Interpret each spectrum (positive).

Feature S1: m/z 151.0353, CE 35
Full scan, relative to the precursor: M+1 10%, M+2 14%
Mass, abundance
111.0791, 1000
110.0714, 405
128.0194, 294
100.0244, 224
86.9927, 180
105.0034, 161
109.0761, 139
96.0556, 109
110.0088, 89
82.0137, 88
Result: Likely magnesium adduct ion: MgC5H7N2O2+. This scan alone may not settle the call. Estimated probability 0.77. Observed at 12.1 min.

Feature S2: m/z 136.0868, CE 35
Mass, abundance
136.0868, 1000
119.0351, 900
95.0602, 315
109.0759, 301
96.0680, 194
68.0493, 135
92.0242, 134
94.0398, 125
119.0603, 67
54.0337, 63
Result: Ion formula C7H10N3+; adduct and structure open. Estimated probability 0.99. The spectrum may be mixed. Observed at 11.7 min.
Peak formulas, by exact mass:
136.0868 C7H10N3+ precursor
119.0603 C7H7N2+ (loss of NH3)
109.0759 C6H9N2+ (loss of HCN)
95.0602 C5H7N2+ (loss of C2H3N)
94.0398 C4H4N3+ (loss of C3H6)
92.0242 C4H2N3+ (loss of C3H8)
68.0493 C4H6N+ (loss of C3H4N2)
54.0337 C3H4N+ (loss of C4H6N2)

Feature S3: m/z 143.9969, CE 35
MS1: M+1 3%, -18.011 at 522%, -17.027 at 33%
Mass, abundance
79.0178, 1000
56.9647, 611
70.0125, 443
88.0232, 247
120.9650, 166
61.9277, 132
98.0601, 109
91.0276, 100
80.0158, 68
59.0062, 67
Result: Low-mass fragments fit 79.0178 C5H3O+. Observed at 12.1 min.

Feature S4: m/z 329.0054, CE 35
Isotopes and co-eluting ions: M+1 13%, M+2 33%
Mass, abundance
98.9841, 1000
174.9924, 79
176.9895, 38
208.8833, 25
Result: Ion formula probably C9H19Cl3O4P+. The selected precursor is its M+2 isotope peak. Estimated probability 0.78. Observed at 12.7 min.

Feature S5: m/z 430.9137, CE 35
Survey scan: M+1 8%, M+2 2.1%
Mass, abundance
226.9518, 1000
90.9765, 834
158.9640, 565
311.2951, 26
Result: Likely inorganic or metal-containing ion. Estimated probability 0.80. Observed at 12.0 min.

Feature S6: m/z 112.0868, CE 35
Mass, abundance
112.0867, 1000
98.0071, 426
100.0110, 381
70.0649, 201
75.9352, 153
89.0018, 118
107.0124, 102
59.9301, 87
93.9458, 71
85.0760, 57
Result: Ion formula C5H10N3+; adduct and structure open. This scan alone may not settle the call. The spectrum may be mixed. Observed at 12.1 min.

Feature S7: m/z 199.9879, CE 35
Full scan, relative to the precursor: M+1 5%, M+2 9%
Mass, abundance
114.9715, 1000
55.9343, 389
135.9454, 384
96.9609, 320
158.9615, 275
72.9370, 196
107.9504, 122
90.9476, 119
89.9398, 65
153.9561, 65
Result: Likely inorganic or metal-containing ion. Estimated probability 0.80. Observed at 12.5 min.

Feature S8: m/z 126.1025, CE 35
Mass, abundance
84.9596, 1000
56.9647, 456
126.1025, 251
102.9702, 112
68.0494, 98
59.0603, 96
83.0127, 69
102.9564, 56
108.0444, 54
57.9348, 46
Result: Ion formula C6H12N3+; adduct and structure open. This scan alone may not settle the call. Much of the strong signal is not assigned to this ion. The spectrum may be mixed. Observed at 12.1 min.

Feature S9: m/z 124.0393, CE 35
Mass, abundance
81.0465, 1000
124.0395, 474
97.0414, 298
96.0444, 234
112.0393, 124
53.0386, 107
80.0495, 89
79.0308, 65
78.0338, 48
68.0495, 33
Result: Ion C6H6NO2+, likely [M+H]+ of C6H5NO2; structure open. The spectrum may be mixed. Observed at 13.3 min.

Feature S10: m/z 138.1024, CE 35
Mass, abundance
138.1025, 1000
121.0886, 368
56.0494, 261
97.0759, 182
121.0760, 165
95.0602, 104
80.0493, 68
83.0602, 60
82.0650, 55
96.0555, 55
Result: Ion formula C7H12N3+; adduct and structure open. This scan alone may not settle the call. Estimated probability 0.98. The spectrum may be mixed. Observed at 11.7 min.
Peak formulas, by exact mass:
138.1025 C7H12N3+ precursor
121.0760 C7H9N2+ (loss of NH3)
97.0759 C5H9N2+ (loss of C2H3N)
96.0555 C4H6N3+ (loss of C3H6)
95.0602 C5H7N2+ (loss of C2H5N)
83.0602 C4H7N2+ (loss of C3H5N)
82.0650 C5H8N+ (loss of C2H4N2)
80.0493 C5H6N+ (loss of C2H6N2)
56.0494 C3H6N+ (loss of C4H6N2)

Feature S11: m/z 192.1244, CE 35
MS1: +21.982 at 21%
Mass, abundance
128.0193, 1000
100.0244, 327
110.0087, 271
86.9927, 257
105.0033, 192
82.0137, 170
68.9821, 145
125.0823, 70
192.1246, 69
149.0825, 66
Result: Ion formula C9H14N5+; adduct and structure open. This scan alone may not settle the call. Much of the strong signal is not assigned to this ion. Observed at 12.1 min.

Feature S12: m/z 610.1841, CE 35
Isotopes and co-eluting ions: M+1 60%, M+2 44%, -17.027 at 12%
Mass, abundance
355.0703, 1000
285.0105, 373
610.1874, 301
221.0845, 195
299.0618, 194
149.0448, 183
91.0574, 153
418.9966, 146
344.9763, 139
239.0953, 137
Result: Likely siloxane background ion. Estimated probability 0.95. Observed at 12.4 min.

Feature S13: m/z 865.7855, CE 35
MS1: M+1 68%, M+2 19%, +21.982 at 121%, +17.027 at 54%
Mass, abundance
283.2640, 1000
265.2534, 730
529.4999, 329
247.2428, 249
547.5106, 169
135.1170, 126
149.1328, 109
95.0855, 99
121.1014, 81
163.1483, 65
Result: Ion formula probably C54H105O7+. Another ion of the same compound would help confirm this. Observed at 11.4 min.

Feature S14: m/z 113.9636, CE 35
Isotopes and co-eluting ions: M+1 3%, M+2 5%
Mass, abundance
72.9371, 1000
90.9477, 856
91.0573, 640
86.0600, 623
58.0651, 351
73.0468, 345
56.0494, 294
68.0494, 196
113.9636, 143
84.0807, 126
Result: Not annotated. Observed at 13.5 min.

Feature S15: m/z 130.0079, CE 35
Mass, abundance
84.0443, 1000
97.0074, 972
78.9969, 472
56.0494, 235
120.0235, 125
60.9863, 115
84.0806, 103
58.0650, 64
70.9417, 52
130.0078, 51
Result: Unknown. The spectrum may be mixed. Observed at 13.5 min.

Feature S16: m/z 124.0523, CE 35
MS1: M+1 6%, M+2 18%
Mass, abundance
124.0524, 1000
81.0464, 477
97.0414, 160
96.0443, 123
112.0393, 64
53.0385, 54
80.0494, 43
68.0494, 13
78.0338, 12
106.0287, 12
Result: Candidate ion formulas, none certain: C3H11NO2P+ 0.16. Precursor loses HCN to 97.0414, HNCO to 81.0464. Low-mass fragments fit 96.0443 C5H6NO+, 80.0494 C5H6N+, 53.0385 C4H5+. Observed at 13.2 min.

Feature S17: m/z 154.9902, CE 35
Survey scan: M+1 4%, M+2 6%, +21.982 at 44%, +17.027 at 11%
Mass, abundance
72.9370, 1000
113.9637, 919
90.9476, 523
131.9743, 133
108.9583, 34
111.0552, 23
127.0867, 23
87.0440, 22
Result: Likely inorganic or metal-containing ion. Estimated probability 0.80. Observed at 12.8 min.

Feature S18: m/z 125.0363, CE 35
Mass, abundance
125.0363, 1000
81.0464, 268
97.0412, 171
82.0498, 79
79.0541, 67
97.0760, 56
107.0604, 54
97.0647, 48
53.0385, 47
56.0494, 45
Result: Precursor loses CO to 97.0412, CO2 to 81.0464. Low-mass fragments fit 53.0385 C4H5+. The spectrum may be mixed. Observed at 13.4 min.

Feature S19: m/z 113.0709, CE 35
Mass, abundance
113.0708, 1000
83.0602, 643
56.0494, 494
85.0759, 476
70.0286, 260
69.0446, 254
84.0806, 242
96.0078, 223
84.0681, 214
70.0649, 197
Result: Ion C5H9N2O+, likely [M+H]+ of C5H8N2O; structure open. Estimated probability 0.75. The spectrum may be mixed. Observed at 12.7 min.
Possible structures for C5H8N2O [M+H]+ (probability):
0.05 C1CNC(C2CO2)=N1 (in silico)
0.04 3-methyl-2H-imidazole-1-carbaldehyde, CN1C=CN(C=O)C1
0.04 2-methyl-1,3-dihydroimidazole-2-carbaldehyde, CC1(C=O)NC=CN1
0.04 3-methyl-1,2-dihydroimidazole-2-carbaldehyde, CN1C=CNC1C=O
0.83 none of these
Peak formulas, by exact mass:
113.0708 C5H9N2O+ precursor
85.0759 C4H9N2+ (loss of CO)
83.0602 C4H7N2+ (loss of CH2O)
70.0649 C4H8N+ (loss of HNCO)
70.0286 C3H4NO+ (loss of C2H5N)
69.0446 C3H5N2+ (loss of C2H4O)
56.0494 C3H6N+ (loss of C2H3NO)

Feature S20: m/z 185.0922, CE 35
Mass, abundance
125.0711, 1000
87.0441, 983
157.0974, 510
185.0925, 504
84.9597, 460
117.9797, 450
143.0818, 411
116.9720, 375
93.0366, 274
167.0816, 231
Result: Ion formula probably C8H13N2O3+. Estimated probability 0.83. The spectrum may be mixed. Observed at 13.2 min.
Peak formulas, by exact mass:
185.0925 C8H13N2O3+ precursor
167.0816 C8H11N2O2+ (loss of H2O)
157.0974 C7H13N2O2+ (loss of CO)
143.0818 C6H11N2O2+ (loss of C2H2O)
125.0711 C6H9N2O+ (loss of C2H4O2)
87.0441 C4H7O2+ (loss of C4H6N2O)

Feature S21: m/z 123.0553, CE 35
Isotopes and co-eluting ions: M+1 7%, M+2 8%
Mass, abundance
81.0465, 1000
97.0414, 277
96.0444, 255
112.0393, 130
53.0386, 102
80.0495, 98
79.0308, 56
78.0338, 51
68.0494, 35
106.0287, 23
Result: Ion formula C6H7N2O+; adduct and structure open. Much of the strong signal is not assigned to this ion. Observed at 13.3 min.

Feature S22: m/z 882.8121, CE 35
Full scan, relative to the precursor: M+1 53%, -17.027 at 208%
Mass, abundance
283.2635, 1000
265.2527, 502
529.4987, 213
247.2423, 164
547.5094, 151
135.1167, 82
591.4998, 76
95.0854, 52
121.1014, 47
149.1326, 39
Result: Ion C54H108NO7+, likely [M+NH4]+ of C54H104O7; structure open. Estimated probability 0.71. Observed at 11.7 min.
Possible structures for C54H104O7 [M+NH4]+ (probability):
0.33 CCCCCCC(O)CCCCCCCCCCC(=O)OC(CCCCCC)CCCCCCCCCCC(=O)OC(CCCCCC)CCCCCCCCCCC(=O)O
0.67 none of these
Peak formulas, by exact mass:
283.2635 C18H35O2+
265.2527 C18H33O+
247.2423 C18H31+
135.1167 C10H15+
121.1014 C9H13+
95.0854 C7H11+

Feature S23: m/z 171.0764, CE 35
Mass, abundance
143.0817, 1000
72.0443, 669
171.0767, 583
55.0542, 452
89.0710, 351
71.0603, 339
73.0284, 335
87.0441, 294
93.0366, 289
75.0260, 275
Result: Ion formula probably C7H11N2O3+. The call may need more than this one scan. Estimated probability 0.84. The spectrum may be mixed. Observed at 13.1 min.
Peak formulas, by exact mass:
171.0767 C7H11N2O3+ precursor
143.0817 C6H11N2O2+ (loss of CO)
89.0710 C3H9N2O+ (loss of C4H2O2)
87.0441 C4H7O2+ (loss of C3H4N2O)
73.0284 C3H5O2+ (loss of C4H6N2O)
72.0443 C3H6NO+ (loss of C4H5NO2)
71.0603 C3H7N2+ (loss of C4H4O3)
55.0542 C4H7+ (loss of C3H4N2O3)

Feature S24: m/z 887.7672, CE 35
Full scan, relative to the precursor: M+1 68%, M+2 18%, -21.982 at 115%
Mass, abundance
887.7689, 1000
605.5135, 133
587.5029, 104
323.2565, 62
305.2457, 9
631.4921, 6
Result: Ion formula probably C54H104NaO7+. Another ion of the same compound would help confirm this. Estimated probability 0.70. Observed at 11.5 min.
Peak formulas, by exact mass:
887.7689 C54H104NaO7+ precursor
631.4921 C37H68NaO6+
605.5135 C38H69O5+
323.2565 C18H36NaO3+
305.2457 C18H34NaO2+

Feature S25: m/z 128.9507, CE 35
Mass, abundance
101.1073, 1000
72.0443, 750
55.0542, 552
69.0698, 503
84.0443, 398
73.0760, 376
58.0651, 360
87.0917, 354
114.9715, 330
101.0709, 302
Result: Ion formula probably C2H3Cl2O2+. The call may need more than this one scan. Much of the strong signal is not assigned to this ion. The spectrum may be mixed. Observed at 13.5 min.

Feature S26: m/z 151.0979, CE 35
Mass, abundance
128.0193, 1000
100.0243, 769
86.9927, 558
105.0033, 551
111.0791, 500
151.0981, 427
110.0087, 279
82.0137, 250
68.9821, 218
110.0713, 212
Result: Ion formula probably C7H11N4+. Another ion of the same compound would help confirm this. Much of the strong signal is not assigned to this ion. The spectrum may be mixed. Observed at 12.1 min.

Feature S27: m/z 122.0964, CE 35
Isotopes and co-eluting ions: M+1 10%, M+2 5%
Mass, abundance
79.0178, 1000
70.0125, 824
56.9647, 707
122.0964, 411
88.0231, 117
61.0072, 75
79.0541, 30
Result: Ion formula C8H12N+; adduct and structure open. This scan alone may not settle the call. Much of the strong signal is not assigned to this ion. Observed at 12.1 min.

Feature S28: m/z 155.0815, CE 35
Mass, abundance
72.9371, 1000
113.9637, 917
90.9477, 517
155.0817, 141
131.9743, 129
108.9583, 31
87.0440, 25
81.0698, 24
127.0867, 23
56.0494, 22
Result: Ion formula C7H11N2O2+; adduct and structure open. Much of the strong signal is not assigned to this ion. The spectrum may be mixed. Observed at 12.8 min.

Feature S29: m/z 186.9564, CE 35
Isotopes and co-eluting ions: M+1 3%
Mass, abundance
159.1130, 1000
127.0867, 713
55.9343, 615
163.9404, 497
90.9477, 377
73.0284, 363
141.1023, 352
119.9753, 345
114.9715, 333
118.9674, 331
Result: Likely inorganic or metal-containing ion. Estimated probability 0.80. Observed at 12.8 min.

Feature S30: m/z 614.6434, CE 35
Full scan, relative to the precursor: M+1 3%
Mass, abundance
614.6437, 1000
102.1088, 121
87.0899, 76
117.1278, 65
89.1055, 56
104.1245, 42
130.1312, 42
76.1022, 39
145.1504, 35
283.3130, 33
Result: Low-mass fragments fit 117.1278 C7H17O+. Observed at 12.0 min.

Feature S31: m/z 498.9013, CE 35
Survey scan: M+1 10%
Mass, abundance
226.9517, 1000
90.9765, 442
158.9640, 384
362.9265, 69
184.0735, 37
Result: Likely inorganic or metal-containing ion. Estimated probability 0.80. Observed at 12.0 min.

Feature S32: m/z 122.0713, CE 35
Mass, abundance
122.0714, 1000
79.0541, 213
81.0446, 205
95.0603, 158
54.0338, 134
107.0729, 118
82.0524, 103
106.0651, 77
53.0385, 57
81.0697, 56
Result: Ion formula C6H8N3+; adduct and structure open. Class: Azoles. Estimated probability 1.00. The spectrum may be mixed. Observed at 11.4 min.
Peak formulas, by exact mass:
122.0714 C6H8N3+ precursor
95.0603 C5H7N2+ (loss of HCN)
81.0446 C4H5N2+ (loss of C2H3N)
54.0338 C3H4N+ (loss of C3H4N2)
53.0385 C4H5+ (loss of C2H3N3)

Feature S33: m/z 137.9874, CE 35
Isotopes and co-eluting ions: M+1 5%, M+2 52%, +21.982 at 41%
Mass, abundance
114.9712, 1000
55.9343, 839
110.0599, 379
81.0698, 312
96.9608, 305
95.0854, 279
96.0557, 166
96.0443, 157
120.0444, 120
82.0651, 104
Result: Unknown. Observed at 12.6 min.

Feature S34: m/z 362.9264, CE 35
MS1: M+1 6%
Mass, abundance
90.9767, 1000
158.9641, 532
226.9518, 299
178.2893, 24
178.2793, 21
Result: Likely inorganic or metal-containing ion. Estimated probability 0.80. Observed at 12.0 min.

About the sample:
Source: Homo sapiens
MS platform: Thermo Orbitrap Fusion Lumos Tribrid
Material: pre-infusion CD19 CAR-T cells
Clinical group: leukemia
Method: reversed-phase positive mode
Sample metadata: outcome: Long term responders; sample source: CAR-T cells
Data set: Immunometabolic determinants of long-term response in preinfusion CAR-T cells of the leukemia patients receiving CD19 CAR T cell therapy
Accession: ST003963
